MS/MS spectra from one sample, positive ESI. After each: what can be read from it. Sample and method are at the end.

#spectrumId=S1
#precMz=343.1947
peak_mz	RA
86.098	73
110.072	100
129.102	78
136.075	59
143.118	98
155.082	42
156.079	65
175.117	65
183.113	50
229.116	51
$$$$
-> Low-mass fragments fit 143.118 C7H15N2O+, 136.075 C8H10NO+, 129.102 C6H13N2O+. Commonly read as 136.075 (tyrosine immonium), though other structures fit. Formula: undetermined. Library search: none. RT = 2.6 min

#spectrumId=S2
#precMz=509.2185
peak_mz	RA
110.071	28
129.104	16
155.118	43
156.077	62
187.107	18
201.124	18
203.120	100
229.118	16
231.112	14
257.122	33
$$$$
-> Low-mass fragments fit 155.118 C8H15N2O+, 110.071 C5H8N3+. Commonly read as 110.071 (histidine immonium), though other structures fit. Formula: undetermined. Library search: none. RT = 2.6 min

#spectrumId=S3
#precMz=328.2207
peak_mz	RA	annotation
84.049	13
84.084	16
86.097	21	C5H12N+
103.054	40	C8H7+
110.072	47
120.081	100	C8H10N+
129.105	20
136.076	15	C8H10NO+
156.076	24
229.154	31	C11H21N2O3+ loss of C5H9NO
$$$$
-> Likely formula C16H29N3O4 ([M+H]+, ion C16H30N3O4+). A better scan would help confirm this. (p = 0.81). RT = 3.0 min

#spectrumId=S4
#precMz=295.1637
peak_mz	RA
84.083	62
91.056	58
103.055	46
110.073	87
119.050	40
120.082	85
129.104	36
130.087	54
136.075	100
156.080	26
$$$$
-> Best ion formula, uncertain: C15H23N2O4+. RT = 2.7 min

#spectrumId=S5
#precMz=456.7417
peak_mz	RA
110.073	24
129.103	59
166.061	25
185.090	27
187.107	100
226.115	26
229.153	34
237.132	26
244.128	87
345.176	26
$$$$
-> Formula: undetermined. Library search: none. RT = 2.6 min

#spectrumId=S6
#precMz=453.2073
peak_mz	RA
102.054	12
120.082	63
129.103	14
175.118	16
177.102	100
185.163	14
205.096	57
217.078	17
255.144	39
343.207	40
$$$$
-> Precursor loses C12H20O10 to 129.103. Low-mass fragments fit 129.103 C6H13N2O+, 102.054 C4H8NO2+. Formula: undetermined. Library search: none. RT = 2.8 min

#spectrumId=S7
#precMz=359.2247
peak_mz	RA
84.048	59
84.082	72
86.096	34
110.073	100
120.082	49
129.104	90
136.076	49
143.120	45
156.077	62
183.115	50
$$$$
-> Low-mass fragments fit 156.077 C6H10N3O2+, 136.076 C8H10NO+, 86.096 C5H12N+. Commonly read as 136.076 (tyrosine immonium), 86.096 (leucine or isoleucine immonium), though other structures fit. Formula: undetermined. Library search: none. RT = 2.9 min

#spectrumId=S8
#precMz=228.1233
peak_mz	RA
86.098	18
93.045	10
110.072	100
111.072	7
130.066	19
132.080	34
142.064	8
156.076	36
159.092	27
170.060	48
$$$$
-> Low-mass fragments fit 93.045 C5H5N2+. Formula: undetermined. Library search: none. RT = 2.7 min

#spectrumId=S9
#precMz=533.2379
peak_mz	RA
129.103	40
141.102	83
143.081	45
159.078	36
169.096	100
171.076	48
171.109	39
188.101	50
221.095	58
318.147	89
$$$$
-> Low-mass fragments fit 171.076 C7H11N2O3+, 143.081 C6H11N2O2+, 141.102 C7H13N2O+. Formula: undetermined. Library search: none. RT = 2.7 min

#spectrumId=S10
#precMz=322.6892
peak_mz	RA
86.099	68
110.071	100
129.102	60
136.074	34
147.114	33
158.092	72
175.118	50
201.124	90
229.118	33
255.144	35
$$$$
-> Low-mass fragments fit 110.071 C5H8N3+. Commonly read as 110.071 (histidine immonium), though other structures fit. Formula: undetermined. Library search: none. RT = 3.0 min

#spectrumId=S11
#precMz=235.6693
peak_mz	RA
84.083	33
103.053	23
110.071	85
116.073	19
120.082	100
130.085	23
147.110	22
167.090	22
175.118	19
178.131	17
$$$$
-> Formula: undetermined. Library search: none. RT = 2.6 min

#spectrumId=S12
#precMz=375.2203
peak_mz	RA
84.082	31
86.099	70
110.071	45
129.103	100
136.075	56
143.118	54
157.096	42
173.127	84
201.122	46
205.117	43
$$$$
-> Low-mass fragments fit 143.118 C7H15N2O+, 110.071 C5H8N3+. Commonly read as 110.071 (histidine immonium), though other structures fit. Formula: undetermined. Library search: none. RT = 2.7 min

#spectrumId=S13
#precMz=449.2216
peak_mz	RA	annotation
102.056	55
116.071	58	C5H10NO2+
129.102	100	C6H13N2O+
136.076	97	C8H10NO+
171.078	57	C10H9N3+•
189.089	43	C10H11N3O+•
197.128	51	C10H17N2O2+
201.124	45
237.122	68
243.134	43	C11H19N2O4+
$$$$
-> Likely formula C18H32N4O9 ([M+H]+, ion C18H33N4O9+). A better scan would help confirm this. (p = 0.80). RT = 2.6 min.
Chance of each structure for C18H32N4O9 [M+H]+: CC(C)CC(NC(=O)C(CCC(=O)O)NC(=O)C(NC(=O)C(N)CO)C(C)O)C(=O)O (in silico), p=0.08 | CCC(C)C(NC(=O)C(CCC(=O)O)NC(=O)C(NC(=O)C(N)CO)C(C)O)C(=O)O (in silico), p=0.03 | none of these, p=0.89

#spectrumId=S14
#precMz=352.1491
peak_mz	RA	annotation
84.082	25
102.055	13	C4H8NO2+
110.071	13	C5H8N3+
120.081	100	C8H10N+
121.086	12
129.101	14
141.067	19
156.077	16	C6H10N3O2+
172.077	10
203.102	12	C8H15N2O4+
$$$$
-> Tentatively Glu-Phe-Gly, NC(CCC(=O)O)C(=O)NC(Cc1ccccc1)C(=O)NCC(=O)O or a related isomer (C16H21N3O6, [M+H]+). (p = 0.50). RT = 2.7 min.
Chance of each structure for C16H21N3O6 [M+H]+: Glu-Gly-Phe, NC(CCC(=O)O)C(=O)NCC(=O)NC(Cc1ccccc1)C(=O)O, p=0.20 | Phe-Glu-Gly, NC(Cc1ccccc1)C(=O)NC(CCC(=O)O)C(=O)NCC(=O)O, p=0.11 | Gly-Glu-Phe, NCC(=O)NC(CCC(=O)O)C(=O)NC(Cc1ccccc1)C(=O)O, p=0.10 | Phe-Gly-Glu, NC(Cc1ccccc1)C(=O)NCC(=O)NC(CCC(=O)O)C(=O)O, p=0.07 | Glu-Phe-Gly, NC(CCC(=O)O)C(=O)NC(Cc1ccccc1)C(=O)NCC(=O)O, p=0.05 | none of these, p=0.47

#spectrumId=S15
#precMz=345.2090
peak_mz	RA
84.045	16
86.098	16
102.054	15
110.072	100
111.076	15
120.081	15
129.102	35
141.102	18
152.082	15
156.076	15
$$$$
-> Low-mass fragments fit 141.102 C7H13N2O+, 129.102 C6H13N2O+, 120.081 C8H10N+. Formula: undetermined. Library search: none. RT = 2.8 min

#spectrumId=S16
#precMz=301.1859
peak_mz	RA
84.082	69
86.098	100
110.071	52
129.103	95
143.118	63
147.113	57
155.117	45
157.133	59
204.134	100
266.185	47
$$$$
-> Low-mass fragments fit 155.117 C8H15N2O+, 143.118 C7H15N2O+, 110.071 C5H8N3+. Commonly read as 110.071 (histidine immonium), though other structures fit. Formula: undetermined. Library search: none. RT = 2.8 min

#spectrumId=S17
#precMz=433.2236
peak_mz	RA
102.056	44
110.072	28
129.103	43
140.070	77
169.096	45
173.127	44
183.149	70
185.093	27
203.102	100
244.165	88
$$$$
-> Low-mass fragments fit 140.070 C7H10NO2+. Formula: undetermined. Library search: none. RT = 2.7 min

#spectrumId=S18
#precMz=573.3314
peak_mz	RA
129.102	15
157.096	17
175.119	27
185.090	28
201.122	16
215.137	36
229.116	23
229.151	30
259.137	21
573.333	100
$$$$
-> Low-mass fragments fit 129.102 C6H13N2O+. Formula: undetermined. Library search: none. RT = 2.9 min

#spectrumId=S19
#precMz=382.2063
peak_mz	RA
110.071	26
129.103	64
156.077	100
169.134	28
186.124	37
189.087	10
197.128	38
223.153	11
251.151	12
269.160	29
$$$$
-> Low-mass fragments fit 169.134 C9H17N2O+, 156.077 C6H10N3O2+, 129.103 C6H13N2O+, 110.071 C5H8N3+. Commonly read as 110.071 (histidine immonium), though other structures fit. Formula: undetermined. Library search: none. RT = 2.7 min

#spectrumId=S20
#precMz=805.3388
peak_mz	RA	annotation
129.102	50	C6H13N2O+
213.085	22
226.118	23	C10H16N3O3+
244.129	43	C10H18N3O4+
355.156	19
373.173	17
433.174	34
434.175	13
585.249	12
805.338	100	C32H53N8O14S+ precursor
$$$$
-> Best ion formula, uncertain: C32H53N8O14S+. (p = 0.58). RT = 2.8 min

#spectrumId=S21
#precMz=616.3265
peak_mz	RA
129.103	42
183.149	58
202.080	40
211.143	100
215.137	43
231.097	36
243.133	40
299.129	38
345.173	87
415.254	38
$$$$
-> Formula: undetermined. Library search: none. RT = 2.9 min

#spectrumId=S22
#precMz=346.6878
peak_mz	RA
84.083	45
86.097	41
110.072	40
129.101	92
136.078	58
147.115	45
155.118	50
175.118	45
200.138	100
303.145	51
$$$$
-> Low-mass fragments fit 86.097 C5H12N+. Commonly read as 86.097 (leucine or isoleucine immonium), though other structures fit. Formula: undetermined. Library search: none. RT = 2.8 min

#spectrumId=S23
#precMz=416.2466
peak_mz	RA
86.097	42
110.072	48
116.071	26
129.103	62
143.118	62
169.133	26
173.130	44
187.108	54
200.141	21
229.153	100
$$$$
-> Low-mass fragments fit 143.118 C7H15N2O+, 116.071 C5H10NO2+. Formula: undetermined. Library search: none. RT = 2.7 min

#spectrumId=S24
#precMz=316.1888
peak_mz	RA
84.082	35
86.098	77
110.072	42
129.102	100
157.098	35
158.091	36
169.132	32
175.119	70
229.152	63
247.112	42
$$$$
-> Best ion formula, uncertain: C19H26NO3+. The call may need more than this one scan. Some main peaks are unassigned, so the spectrum may be mixed. RT = 2.6 min

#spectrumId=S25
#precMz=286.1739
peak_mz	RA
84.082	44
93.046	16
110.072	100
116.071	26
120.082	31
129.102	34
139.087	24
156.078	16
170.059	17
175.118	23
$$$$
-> Low-mass fragments fit 129.102 C6H13N2O+, 116.071 C5H10NO2+. Formula: undetermined. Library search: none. RT = 2.6 min

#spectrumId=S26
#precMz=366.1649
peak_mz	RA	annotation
84.083	24
102.056	47
103.054	14	C8H7+
110.072	34	C5H8N3+
120.081	100	C8H10N+
129.100	28
130.092	10
136.075	15	C8H10NO+
166.089	11
173.092	26	C7H13N2O3+
$$$$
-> Likely formula C17H23N3O6 ([M+H]+, ion C17H24N3O6+). (p = 0.76). RT = 2.8 min.
Chance of each structure for C17H23N3O6 [M+H]+: Glu-Ala-Phe, CC(NC(=O)C(N)CCC(=O)O)C(=O)NC(Cc1ccccc1)C(=O)O, p=0.16 | Ala-Glu-Phe, CC(N)C(=O)NC(CCC(=O)O)C(=O)NC(Cc1ccccc1)C(=O)O, p=0.13 | Glu-Phe-Ala, CC(NC(=O)C(Cc1ccccc1)NC(=O)C(N)CCC(=O)O)C(=O)O, p=0.07 | Phe-Glu-Ala, CC(NC(=O)C(CCC(=O)O)NC(=O)C(N)Cc1ccccc1)C(=O)O, p=0.04 | none of these, p=0.60

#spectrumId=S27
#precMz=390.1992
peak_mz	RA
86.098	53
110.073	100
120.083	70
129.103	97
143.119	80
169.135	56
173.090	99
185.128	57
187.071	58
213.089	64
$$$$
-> Low-mass fragments fit 129.103 C6H13N2O+. Formula: undetermined. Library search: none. RT = 2.6 min

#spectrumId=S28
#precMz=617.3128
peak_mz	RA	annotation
129.102	34	C6H13N2O+
147.075	41
147.113	61	C6H15N2O2+
201.122	43
215.138	38	C10H19N2O3+
243.099	97	C11H11N6O+
245.075	68	C7H11N5O5+•
260.196	53	C12H26N3O3+
358.125	56
617.316	100	C26H45N6O11+ precursor
$$$$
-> Likely formula C26H44N6O11 ([M+H]+, ion C26H45N6O11+). A better scan would help confirm this. (p = 0.83). RT = 2.8 min

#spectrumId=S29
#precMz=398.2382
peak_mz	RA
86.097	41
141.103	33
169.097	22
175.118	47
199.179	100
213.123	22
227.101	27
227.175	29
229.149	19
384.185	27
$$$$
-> Low-mass fragments fit 169.097 C8H13N2O2+, 86.097 C5H12N+. Commonly read as 86.097 (leucine or isoleucine immonium), though other structures fit. Formula candidates: C18H32N5O5+ 0.10. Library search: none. RT = 2.9 min

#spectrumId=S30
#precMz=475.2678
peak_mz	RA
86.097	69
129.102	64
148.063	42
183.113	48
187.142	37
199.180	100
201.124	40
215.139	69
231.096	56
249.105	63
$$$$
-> Formula: undetermined. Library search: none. RT = 2.8 min

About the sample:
Organism or sample type: Mus musculus
Mass spectrometer: maXis 4G
Sample metadata: material: duodenum; treatment: glycocholic acid gavage; extract: methanol-water (7:3)
Project: Bile acids gavage experiment
